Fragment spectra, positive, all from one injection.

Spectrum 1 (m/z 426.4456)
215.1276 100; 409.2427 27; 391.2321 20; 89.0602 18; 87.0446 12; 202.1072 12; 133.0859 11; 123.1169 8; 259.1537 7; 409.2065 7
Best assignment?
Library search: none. No formula scored well. By mass alone: 89.0602 C4H9O2+, 87.0446 C4H7O2+. Commonly read as 89.0602 (polyethylene glycol unit), though other structures fit. CE 25.

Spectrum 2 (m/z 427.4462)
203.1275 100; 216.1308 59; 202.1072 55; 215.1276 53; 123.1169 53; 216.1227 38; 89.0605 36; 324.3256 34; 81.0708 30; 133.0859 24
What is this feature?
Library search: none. No formula scored well. By mass alone: 89.0605 C4H9O2+, 81.0708 C6H9+. Commonly read as 89.0605 (polyethylene glycol unit), though other structures fit. CE 25.

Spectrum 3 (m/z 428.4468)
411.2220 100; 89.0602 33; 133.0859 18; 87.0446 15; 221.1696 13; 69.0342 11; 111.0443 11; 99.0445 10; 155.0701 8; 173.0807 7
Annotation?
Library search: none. No formula scored well. By mass alone: 99.0445 C5H7O2+, 89.0602 C4H9O2+, 87.0446 C4H7O2+, 69.0342 C4H5O+. Commonly read as 89.0602 (polyethylene glycol unit), though other structures fit. CE 25.

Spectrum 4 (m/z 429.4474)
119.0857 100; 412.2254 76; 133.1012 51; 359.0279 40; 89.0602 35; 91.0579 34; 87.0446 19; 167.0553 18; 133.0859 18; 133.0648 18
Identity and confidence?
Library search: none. No formula scored well. By mass alone: 89.0602 C4H9O2+, 87.0446 C4H7O2+. Commonly read as 89.0602 (polyethylene glycol unit), though other structures fit. CE 25.

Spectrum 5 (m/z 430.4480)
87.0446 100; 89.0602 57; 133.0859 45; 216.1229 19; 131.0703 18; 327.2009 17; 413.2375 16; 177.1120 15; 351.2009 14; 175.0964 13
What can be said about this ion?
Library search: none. No formula scored well. By mass alone: 89.0602 C4H9O2+, 87.0446 C4H7O2+. Commonly read as 89.0602 (polyethylene glycol unit), though other structures fit. CE 25.

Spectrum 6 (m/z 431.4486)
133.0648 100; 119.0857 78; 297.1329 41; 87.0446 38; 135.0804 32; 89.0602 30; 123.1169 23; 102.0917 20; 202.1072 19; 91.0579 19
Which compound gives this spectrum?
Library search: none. No formula scored well. By mass alone: 102.0917 C5H12NO+, 89.0602 C4H9O2+, 87.0446 C4H7O2+. Commonly read as 89.0602 (polyethylene glycol unit), though other structures fit. CE 25.

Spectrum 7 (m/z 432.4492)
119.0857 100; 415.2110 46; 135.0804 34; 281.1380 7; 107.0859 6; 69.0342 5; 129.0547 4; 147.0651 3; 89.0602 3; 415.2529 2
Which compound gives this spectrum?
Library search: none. No formula scored well. By mass alone: 107.0859 C8H11+, 69.0342 C4H5O+. CE 25.

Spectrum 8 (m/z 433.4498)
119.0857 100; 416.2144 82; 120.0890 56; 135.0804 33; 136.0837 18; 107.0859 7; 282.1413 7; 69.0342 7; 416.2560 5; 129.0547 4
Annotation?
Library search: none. No formula scored well. By mass alone: 107.0859 C8H11+, 69.0342 C4H5O+. CE 25.

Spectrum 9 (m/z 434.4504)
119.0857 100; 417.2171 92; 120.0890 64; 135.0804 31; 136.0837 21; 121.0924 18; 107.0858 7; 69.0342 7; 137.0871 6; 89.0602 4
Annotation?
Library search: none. No formula scored well. By mass alone: 107.0858 C8H11+, 69.0342 C4H5O+. CE 25.

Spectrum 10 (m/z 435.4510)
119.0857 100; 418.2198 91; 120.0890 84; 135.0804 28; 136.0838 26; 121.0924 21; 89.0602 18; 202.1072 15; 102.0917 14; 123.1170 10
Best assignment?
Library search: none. No formula scored well. By mass alone: 102.0917 C5H12NO+, 89.0602 C4H9O2+. Commonly read as 89.0602 (polyethylene glycol unit), though other structures fit. CE 25.

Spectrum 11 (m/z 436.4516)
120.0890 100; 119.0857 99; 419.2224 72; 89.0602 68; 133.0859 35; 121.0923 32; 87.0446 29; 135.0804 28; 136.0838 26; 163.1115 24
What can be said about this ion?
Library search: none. No formula scored well. By mass alone: 89.0602 C4H9O2+, 87.0446 C4H7O2+. Commonly read as 89.0602 (polyethylene glycol unit), though other structures fit. CE 25.

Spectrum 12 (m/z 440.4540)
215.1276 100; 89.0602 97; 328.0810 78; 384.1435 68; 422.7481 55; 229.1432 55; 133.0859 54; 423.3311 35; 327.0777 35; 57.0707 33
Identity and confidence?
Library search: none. No formula scored well. By mass alone: 89.0602 C4H9O2+, 57.0707 C4H9+. Commonly read as 89.0602 (polyethylene glycol unit), though other structures fit. CE 25.

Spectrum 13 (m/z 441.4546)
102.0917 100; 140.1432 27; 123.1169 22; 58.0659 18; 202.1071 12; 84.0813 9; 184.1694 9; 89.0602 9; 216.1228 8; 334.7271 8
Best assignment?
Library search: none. No formula scored well. By mass alone: 102.0917 C5H12NO+, 89.0602 C4H9O2+, 84.0813 C5H10N+, 58.0659 C3H8N+. CE 25.

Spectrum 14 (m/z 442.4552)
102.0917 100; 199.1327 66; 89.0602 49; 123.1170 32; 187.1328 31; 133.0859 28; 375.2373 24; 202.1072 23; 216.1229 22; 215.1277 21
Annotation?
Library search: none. No formula scored well. By mass alone: 102.0917 C5H12NO+, 89.0602 C4H9O2+. Commonly read as 89.0602 (polyethylene glycol unit), though other structures fit. CE 25.

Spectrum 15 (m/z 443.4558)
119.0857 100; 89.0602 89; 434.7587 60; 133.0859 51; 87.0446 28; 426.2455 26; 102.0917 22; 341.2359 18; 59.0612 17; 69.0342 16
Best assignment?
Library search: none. No formula scored well. By mass alone: 102.0917 C5H12NO+, 89.0602 C4H9O2+, 87.0446 C4H7O2+, 69.0342 C4H5O+, 59.0612 C2H7N2+. Commonly read as 89.0602 (polyethylene glycol unit), though other structures fit. CE 25.

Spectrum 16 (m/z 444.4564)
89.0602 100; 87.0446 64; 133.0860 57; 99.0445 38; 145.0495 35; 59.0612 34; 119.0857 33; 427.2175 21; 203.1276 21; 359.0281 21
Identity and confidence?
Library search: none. No formula scored well. By mass alone: 99.0445 C5H7O2+, 89.0602 C4H9O2+, 87.0446 C4H7O2+, 59.0612 C2H7N2+. Commonly read as 89.0602 (polyethylene glycol unit), though other structures fit. CE 25.

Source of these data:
Sample origin: Mus musculus
Mass spectrometer: Thermo Q Exactive Plus Orbitrap
Sample metadata: treatment: vehicle (PBS); time: 12 weeks; material: liver; condition: PBS; chromatography: None (Direct infusion); sample source: Liver
Dataset: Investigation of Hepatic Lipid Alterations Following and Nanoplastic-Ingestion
